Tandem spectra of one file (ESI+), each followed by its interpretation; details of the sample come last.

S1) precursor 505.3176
95.086 <0.939> [C7H11+] 107.086 <0.619> [C8H11+] 109.101 <0.683> [C8H13+] 119.085 <0.697> [C9H11+] 121.101 <0.727> [C9H13+] 133.101 <0.668> [C10H13+] 145.101 <0.635> [C11H13+] 147.117 <0.608> [C11H15+] 159.117 <0.712> [C12H15+] 161.132 <0.751> [C12H17+] 173.132 <1.000> [C13H17+] 175.148 <0.769> [C13H19+] 187.148 <0.747> [C14H19+] 201.164 <0.522> [C15H21+]
Annotation: Likely formula C29H44O7 ([M+H]+, ion C29H45O7+). Observed at 4.2 min.

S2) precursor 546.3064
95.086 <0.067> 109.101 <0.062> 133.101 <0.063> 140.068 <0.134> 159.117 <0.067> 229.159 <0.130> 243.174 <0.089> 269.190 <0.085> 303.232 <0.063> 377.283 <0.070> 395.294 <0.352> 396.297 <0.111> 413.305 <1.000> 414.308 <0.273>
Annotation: Best ion formula, uncertain: C27H48NO8S+. Observed at 4.2 min.

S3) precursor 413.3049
81.070 <0.185> [C6H9+] 95.085 <0.153> [C7H11+] 97.101 <0.172> [C7H13+] 107.085 <0.171> [C8H11+] 109.101 <0.215> [C8H13+] 118.086 <1.000> 119.085 <0.160> [C9H11+] 121.101 <0.164> [C9H13+] 133.101 <0.198> [C10H13+] 159.117 <0.179> [C12H15+] 161.133 <0.157> [C12H17+] 229.159 <0.136> [C16H21O+] 395.294 <0.344> [C27H39O2+ (H2O lost)] 413.306 <0.368> [precursor]
Annotation: Ion formula C27H41O3+; adduct and structure open. Class: Steroids and steroid derivatives. Observed at 4.2 min.
Candidates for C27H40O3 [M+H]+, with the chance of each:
Calcipotriol, C=C1C(=CC=C2CCCC3(C)C2CCC3C(C)C=CC(O)C2CC2)CC(O)CC1O, p=10%
not listed, p=90%

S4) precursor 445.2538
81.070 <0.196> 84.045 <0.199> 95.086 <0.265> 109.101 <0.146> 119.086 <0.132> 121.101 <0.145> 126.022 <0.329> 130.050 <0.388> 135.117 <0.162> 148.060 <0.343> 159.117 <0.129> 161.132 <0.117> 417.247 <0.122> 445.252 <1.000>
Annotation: Small ions: 161.132 C12H17+, 159.117 C12H15+, 135.117 C10H15+, 130.050 C5H8NO3+, 121.101 C9H13+, 119.086 C9H11+, 109.101 C8H13+, 95.086 C7H11+, 84.045 C4H6NO+, 81.070 C6H9+. Observed at 4.2 min.

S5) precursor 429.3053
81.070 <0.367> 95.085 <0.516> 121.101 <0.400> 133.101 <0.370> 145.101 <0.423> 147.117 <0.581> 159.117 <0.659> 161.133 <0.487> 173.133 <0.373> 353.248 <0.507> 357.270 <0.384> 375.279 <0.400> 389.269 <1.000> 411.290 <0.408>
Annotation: Small ions: 173.133 C13H17+, 161.133 C12H17+, 159.117 C12H15+, 147.117 C11H15+, 145.101 C11H13+, 133.101 C10H13+, 121.101 C9H13+, 95.085 C7H11+, 81.070 C6H9+. Observed at 4.2 min.

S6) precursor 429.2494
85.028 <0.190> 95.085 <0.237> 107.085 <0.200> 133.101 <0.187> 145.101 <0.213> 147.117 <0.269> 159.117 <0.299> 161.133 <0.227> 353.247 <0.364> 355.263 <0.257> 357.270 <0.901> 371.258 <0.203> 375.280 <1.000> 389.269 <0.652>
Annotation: Best ion formula, uncertain: C22H37O8+. This scan alone may not settle the call. Observed at 4.2 min.

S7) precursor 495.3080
81.070 <0.104> [C6H9+] 88.076 <0.134> 95.085 <0.108> [C7H11+] 107.086 <0.074> [C8H11+] 109.101 <0.216> [C8H13+] 127.112 <0.091> [C8H15O+] 157.101 <0.085> [C12H13+] 159.117 <0.140> [C12H15+] 191.107 <0.079> [C12H15O2+] 271.204 <0.153> 379.300 <0.070> [C27H39O+] 397.272 <0.071> 466.259 <0.072> 495.309 <1.000> [precursor]
Annotation: Best ion formula, uncertain: C29H44NaO5+. Observed at 4.2 min.

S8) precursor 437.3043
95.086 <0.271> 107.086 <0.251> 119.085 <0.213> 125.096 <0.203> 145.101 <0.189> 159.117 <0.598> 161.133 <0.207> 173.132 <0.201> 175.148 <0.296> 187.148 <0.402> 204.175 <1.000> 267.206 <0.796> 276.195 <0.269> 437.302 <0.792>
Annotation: Small ions: 173.132 C13H17+, 161.133 C12H17+, 159.117 C12H15+, 145.101 C11H13+, 119.085 C9H11+, 107.086 C8H11+, 95.086 C7H11+. Observed at 4.3 min.

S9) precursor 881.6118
145.101 <0.053> [C11H13+] 147.117 <0.051> [C11H15+] 159.117 <0.073> [C12H15+] 161.132 <0.053> [C12H17+] 187.148 <0.052> [C14H19+] 199.148 <0.055> [C15H19+] 213.164 <0.076> [C16H21+] 245.153 <0.067> [C16H21O2+] 247.169 <0.061> [C16H23O2+] 337.252 <0.068> 355.263 <1.000> [C24H35O2+] 356.266 <0.231> 373.274 <0.599> [C24H37O3+] 374.277 <0.121>
Annotation: A weak lead: CAR 16:1;O2, C23H43NO6, [2M+Na]+. This ion alone may not settle the call. Observed at 4.3 min.

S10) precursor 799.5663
159.117 <0.051> [C12H15+] 213.164 <0.063> [C16H21+] 245.154 <0.053> [C16H21O2+] 319.242 <0.049> [C24H31+] 337.252 <0.069> [C24H33O+] 355.263 <1.000> [C24H35O2+] 356.267 <0.232> 373.274 <0.432> [C24H37O3+] 374.277 <0.108>
Annotation: Best ion formula, uncertain: C48H79O9+. This ion alone may not settle the call. Observed at 4.3 min.

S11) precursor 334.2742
57.070 <0.014> [C4H9+] 69.070 <0.017> [C5H9+] 80.050 <0.244> [C5H6N+] 81.053 <0.013> 81.070 <0.011> [C6H9+] 83.085 <0.013> [C6H11+] 97.101 <0.010> [C7H13+] 334.274 <1.000> [precursor]
Annotation: Likely 16-pyridin-1-ium-1-ylhexadecanoic acid, O=C(O)CCCCCCCCCCCCCCC[n+]1ccccc1 or a close isomer (C21H36NO2, [M]+). Observed at 4.3 min.
Candidates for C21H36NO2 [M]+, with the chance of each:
16-pyridin-1-ium-1-ylhexadecanoic acid, O=C(O)CCCCCCCCCCCCCCC[n+]1ccccc1, p=72%
not listed, p=28%

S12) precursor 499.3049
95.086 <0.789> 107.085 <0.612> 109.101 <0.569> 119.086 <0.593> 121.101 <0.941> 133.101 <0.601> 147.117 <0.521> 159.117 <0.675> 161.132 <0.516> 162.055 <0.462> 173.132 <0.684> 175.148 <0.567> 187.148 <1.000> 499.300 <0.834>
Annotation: Small ions: 173.132 C13H17+, 161.132 C12H17+, 159.117 C12H15+, 147.117 C11H15+, 133.101 C10H13+, 121.101 C9H13+, 119.086 C9H11+, 109.101 C8H13+, 107.085 C8H11+, 95.086 C7H11+. Observed at 4.4 min.

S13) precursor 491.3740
81.070 <0.506> [C6H9+] 95.086 <1.000> [C7H11+] 107.086 <0.716> [C8H11+] 109.101 <0.707> [C8H13+] 119.085 <0.529> [C9H11+] 121.101 <0.603> [C9H13+] 133.101 <0.663> [C10H13+] 145.101 <0.646> [C11H13+] 147.117 <0.678> [C11H15+] 159.117 <0.739> [C12H15+] 161.133 <0.898> [C12H17+] 173.132 <0.749> [C13H17+] 175.148 <0.779> [C13H19+] 187.148 <0.592> [C14H19+]
Annotation: Likely formula C30H50O5 ([M+H]+, ion C30H51O5+). Class: Prenol lipids. Observed at 4.4 min.

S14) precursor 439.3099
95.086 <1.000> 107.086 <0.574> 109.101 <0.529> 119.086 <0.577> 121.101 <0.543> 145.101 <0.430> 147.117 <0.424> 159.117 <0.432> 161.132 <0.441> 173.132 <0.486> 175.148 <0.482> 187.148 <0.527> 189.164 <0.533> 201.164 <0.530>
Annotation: Formula candidates: C31H39N2+ (score 0.23, explains 100%). Small ions: 173.132 C13H17+, 161.132 C12H17+, 159.117 C12H15+, 147.117 C11H15+, 145.101 C11H13+, 121.101 C9H13+, 119.086 C9H11+, 109.101 C8H13+, 107.086 C8H11+, 95.086 C7H11+. Observed at 4.4 min.

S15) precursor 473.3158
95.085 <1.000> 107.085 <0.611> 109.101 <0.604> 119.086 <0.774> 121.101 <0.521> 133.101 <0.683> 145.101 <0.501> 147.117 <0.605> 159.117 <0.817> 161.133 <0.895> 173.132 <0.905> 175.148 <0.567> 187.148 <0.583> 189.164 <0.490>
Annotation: Formula candidates: C31H41N2O2+ (score 0.58, explains 96%); C29H46O3P+ (score 0.11, explains 100%). If right, neutral C31H40N2O2, [M+H]+. If C31H41N2O2+: main product ions: 189.164 C14H21+, 187.148 C14H19+, 175.148 C13H19+, 173.132 C13H17+, 161.133 C12H17+, 159.117 C12H15+, 147.117 C11H15+, 145.101 C11H13+, 133.101 C10H13+, 121.101 C9H13+, 119.086 C9H11+, 109.101 C8H13+, 107.085 C8H11+, 95.085 C7H11+. Observed at 4.4 min.

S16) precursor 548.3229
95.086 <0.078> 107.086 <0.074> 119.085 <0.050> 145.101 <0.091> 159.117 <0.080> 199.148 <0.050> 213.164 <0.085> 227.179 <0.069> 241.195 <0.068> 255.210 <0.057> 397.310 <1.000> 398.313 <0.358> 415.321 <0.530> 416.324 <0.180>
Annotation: Likely formula C27H46O8S ([M+NH4]+, ion C27H50NO8S+). Observed at 4.4 min.

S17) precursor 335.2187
57.070 <0.013> [C4H9+] 67.054 <0.024> [C5H7+] 69.070 <0.031> [C5H9+] 80.050 <0.092> 81.070 <0.032> [C6H9+] 93.070 <0.013> [C7H9+] 95.086 <0.015> [C7H11+] 107.085 <0.015> [C8H11+] 109.101 <0.033> [C8H13+] 255.211 <0.024> 273.221 <0.027> 280.235 <0.014> 319.227 <0.035> 335.219 <1.000> [precursor]
Annotation: Best ion formula, uncertain: C18H32NaO4+. This scan alone may not settle the call. Observed at 4.4 min.

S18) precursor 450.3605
81.070 <0.154> [C6H9+] 95.085 <0.202> [C7H11+] 107.085 <0.154> [C8H11+] 109.101 <0.147> [C8H13+] 133.101 <0.131> [C10H13+] 145.101 <0.209> [C11H13+] 147.117 <0.136> [C11H15+] 159.117 <0.220> [C12H15+] 161.132 <0.131> [C12H17+] 213.164 <0.159> [C16H21+] 271.206 <0.145> 397.310 <1.000> [C27H41O2+ (2 H2O + NH3 lost)] 398.313 <0.279> 415.321 <0.475> [C27H43O3+ (H2O + NH3 lost)]
Annotation: Likely formula C27H44O4 ([M+NH4]+, ion C27H48NO4+). Class: Steroids and steroid derivatives. Observed at 4.4 min.
Candidates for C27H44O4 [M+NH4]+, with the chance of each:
3beta,7alpha-Dihydroxy-5-cholestenoate, CC(CCCC(C)C1CCC2C3C(O)C=C4CC(O)CCC4(C)C3CCC12C)C(=O)O, p=17%
CC(CCCC(C)C1CCC2C3=CCC4CC(O)CCC4(C)C3CC(O)C21C)C(=O)O (in silico), p=3%
not listed, p=80%

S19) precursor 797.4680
85.029 <0.313> [C4H5O2+] 95.086 <0.378> [C7H11+] 109.101 <0.401> [C8H13+] 121.101 <0.228> [C9H13+] 141.018 <1.000> [C6H5O4+] 149.133 <0.205> [C11H17+] 163.060 <0.233> [C6H11O5+] 163.148 <0.216> [C12H19+] 177.164 <0.213> [C13H21+] 189.164 <0.215> [C14H21+] 203.179 <0.434> [C15H23+] 217.195 <0.227> [C16H25+] 423.362 <0.551> [C30H47O+] 441.373 <0.382> [C30H49O2+]
Annotation: Tentatively Soyasaponin III, CC1(C)CC(O)C2(C)CCC3(C)C(=CCC4C5(C)CCC(OC6OC(C(=O)O)C(O)C(O)C6OC6OC(CO)C(O)C(O)C6O)C(C)(CO)C5CCC43C)C2C1 or a related isomer (C42H68O14, [M+H]+). Observed at 4.4 min.
Candidates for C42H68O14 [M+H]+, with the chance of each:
Soyasaponin III, CC1(C)CC(O)C2(C)CCC3(C)C(=CCC4C5(C)CCC(OC6OC(C(=O)O)C(O)C(O)C6OC6OC(CO)C(O)C(O)C6O)C(C)(CO)C5CCC43C)C2C1, p=29%
not listed, p=71%

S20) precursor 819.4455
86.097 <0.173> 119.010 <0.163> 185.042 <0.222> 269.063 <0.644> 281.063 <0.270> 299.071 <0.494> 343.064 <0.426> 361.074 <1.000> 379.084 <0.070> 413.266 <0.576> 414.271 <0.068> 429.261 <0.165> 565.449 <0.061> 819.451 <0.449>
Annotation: Small ions: 86.097 C5H12N+. Observed at 4.4 min.

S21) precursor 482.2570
75.027 <1.000> [C3H7S+] 92.053 <0.276> [C3H10NS+] 126.022 <0.293> [C2H8NO3S+] 151.075 <0.635> [C9H11O2+] 174.095 <0.145> [C8H16NOS+] 191.107 <0.199> [C12H15O2+] 209.132 <0.130> [C16H17+] 213.164 <0.118> [C16H21+] 319.242 <0.167> [C24H31+] 332.188 <0.115> [C16H30NO4S+] 337.252 <0.266> [C24H33O+] 428.298 <0.559> 429.301 <0.215> 446.309 <0.122>
Annotation: Likely formula C25H39NO6S ([M+H]+, ion C25H40NO6S+). Observed at 4.4 min.
Candidates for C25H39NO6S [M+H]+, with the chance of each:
CC(=CCCC1(C)CCc2cc(O)c(C)c(C)c2O1)CCCC(C)C(=O)NCCS(=O)(=O)O (in silico), p=15%
not listed, p=85%

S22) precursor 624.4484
95.086 <0.399> [C7H11+] 133.101 <0.296> [C10H13+] 149.132 <0.314> [C11H17+] 159.117 <0.301> [C12H15+] 175.148 <0.428> [C13H19+] 177.164 <0.375> [C13H21+] 189.164 <0.429> [C14H21+] 201.164 <0.276> [C15H21+] 207.174 <0.495> [C14H23O+] 215.180 <0.360> [C16H23+] 421.346 <0.528> 439.357 <1.000> 440.360 <0.395> 457.367 <0.474> [C30H49O3+]
Annotation: Likely formula C35H58O8 ([M+NH4]+, ion C35H62NO8+). Class: Prenol lipids. Observed at 4.5 min.
Candidates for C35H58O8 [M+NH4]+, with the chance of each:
CC1(C)CC2C3=CCC4C5(C)CCC(O)C(C)(CO)C5CCC4(C)C3(C)CCC2(C)C(OC2OCC(O)C(O)C2O)C1O, p=13%
CC1(C)CC2C3=CCC4C5(C)CCC(O)C(C)(CO)C5CCC4(C)C3(C)CCC2(C)C(O)C1OC1OCC(O)C(O)C1O, p=5%
not listed, p=82%

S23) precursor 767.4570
95.085 <0.527> [C7H11+] 109.101 <0.496> [C8H13+] 121.101 <0.287> [C9H13+] 135.117 <0.307> [C10H15+] 141.018 <1.000> [C6H5O4+] 149.133 <0.274> [C11H17+] 163.148 <0.288> [C12H19+] 175.148 <0.272> [C13H19+] 177.164 <0.280> [C13H21+] 189.164 <0.298> [C14H21+] 203.179 <0.553> [C15H23+] 217.195 <0.313> [C16H25+] 423.362 <0.716> [C30H47O+] 441.372 <0.514> [C30H49O2+]
Annotation: Likely Soyasaponin IV, CC1(C)CC(O)C2(C)CCC3(C)C(=CCC4C5(C)CCC(OC6OC(C(=O)O)C(O)C(O)C6OC6OCC(O)C(O)C6O)C(C)(CO)C5CCC43C)C2C1 or a close isomer (C41H66O13, [M+H]+). Class: Prenol lipids. Observed at 4.5 min.
Candidates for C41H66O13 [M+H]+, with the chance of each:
Soyasaponin IV, CC1(C)CC(O)C2(C)CCC3(C)C(=CCC4C5(C)CCC(OC6OC(C(=O)O)C(O)C(O)C6OC6OCC(O)C(O)C6O)C(C)(CO)C5CCC43C)C2C1, p=18%
not listed, p=82%

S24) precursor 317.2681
55.055 <0.349> [C4H7+] 69.070 <0.926> [C5H9+] 81.070 <0.637> [C6H9+] 83.086 <0.919> [C6H11+] 95.086 <0.617> [C7H11+] 97.101 <1.000> [C7H13+] 109.101 <0.490> [C8H13+] 111.117 <0.434> [C8H15+] 121.101 <0.394> [C9H13+] 135.117 <0.339> [C10H15+] 149.132 <0.329> [C11H17+] 245.226 <0.433> [C18H29+ (H8O4 lost)] 263.237 <0.490> [C18H31O+ (3 H2O lost)] 281.247 <0.332> [C18H33O2+ (2 H2O lost)]
Annotation: Likely 9,10-Dihydroxystearic acid, CCCCCCCCC(O)C(O)CCCCCCCC(=O)O or a close isomer (C18H36O4, [M+H]+). Class: Fatty Acyls. Observed at 4.5 min.

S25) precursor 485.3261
95.086 <0.780> [C7H11+] 107.086 <0.529> [C8H11+] 109.101 <0.518> [C8H13+] 119.085 <0.471> [C9H11+] 121.101 <0.543> [C9H13+] 133.101 <0.507> [C10H13+] 145.101 <0.500> [C11H13+] 147.117 <0.496> [C11H15+] 159.117 <0.645> [C12H15+] 161.132 <0.526> [C12H17+] 162.113 <1.000> 173.133 <0.508> [C13H17+] 175.148 <0.534> [C13H19+] 187.148 <0.613> [C14H19+]
Annotation: Ion formula C30H45O5+; adduct and structure open. Observed at 4.5 min.

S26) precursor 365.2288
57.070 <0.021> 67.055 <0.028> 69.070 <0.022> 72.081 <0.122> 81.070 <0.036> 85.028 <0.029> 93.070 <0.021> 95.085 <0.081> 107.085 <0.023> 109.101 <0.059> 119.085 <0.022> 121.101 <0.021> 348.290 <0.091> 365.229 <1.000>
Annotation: Small ions: 121.101 C9H13+, 119.085 C9H11+, 109.101 C8H13+, 107.085 C8H11+, 95.085 C7H11+, 93.070 C7H9+, 85.028 C4H5O2+, 81.070 C6H9+, 72.081 C4H10N+, 69.070 C5H9+, 67.055 C5H7+, 57.070 C4H9+. Observed at 4.5 min.

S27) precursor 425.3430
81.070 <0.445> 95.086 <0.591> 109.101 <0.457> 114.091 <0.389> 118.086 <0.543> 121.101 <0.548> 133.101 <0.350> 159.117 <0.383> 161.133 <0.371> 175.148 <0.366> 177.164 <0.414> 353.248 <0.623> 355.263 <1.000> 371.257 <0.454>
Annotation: Small ions: 161.133 C12H17+, 159.117 C12H15+, 133.101 C10H13+, 121.101 C9H13+, 118.086 C5H12NO2+, 109.101 C8H13+, 95.086 C7H11+, 81.070 C6H9+. Observed at 4.6 min.

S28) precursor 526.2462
81.070 <0.043> [C6H9+] 95.085 <0.056> [C7H11+] 107.086 <0.043> [C8H11+] 123.117 <0.050> [C9H15+] 126.022 <0.122> [C2H8NO3S+] 151.075 <0.058> [C9H11O2+] 169.086 <0.043> [C9H13O3+] 197.081 <1.000> [C10H13O4+] 198.084 <0.102> 237.112 <0.061> [C13H17O4+]
Annotation: Best ion formula, uncertain: C26H40NO8S+. This scan alone may not settle the call. Observed at 4.6 min.
Candidates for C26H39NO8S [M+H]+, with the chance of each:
COc1c(O)c(C)c(CC=C(C)CCC=C(C)CCC=C(C)C(=O)NCCS(=O)(=O)O)c(O)c1OC (in silico), p=10%
not listed, p=90%

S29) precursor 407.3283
72.081 <0.248> [C4H10N+] 81.070 <0.215> [C6H9+] 95.086 <0.217> [C7H11+] 114.091 <1.000> [C6H12NO+] 121.101 <0.188> [C9H13+] 131.118 <0.706> [C6H15N2O+] 147.117 <0.254> [C11H15+] 157.099 <0.195> 259.206 <0.185> [C18H27O+] 335.237 <0.307> 353.248 <0.750> 354.251 <0.292> 371.258 <0.305> 407.331 <0.209> [precursor]
Annotation: Best ion formula, uncertain: C24H43N2O3+. This scan alone may not settle the call. Observed at 4.6 min.

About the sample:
Source: Mus musculus
MS platform: Q Exactive
Preparation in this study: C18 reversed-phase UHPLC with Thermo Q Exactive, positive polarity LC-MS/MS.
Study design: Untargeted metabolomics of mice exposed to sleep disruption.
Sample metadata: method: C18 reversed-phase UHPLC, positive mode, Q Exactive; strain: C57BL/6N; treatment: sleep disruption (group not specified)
Data set: ONR MouseStudy
Repository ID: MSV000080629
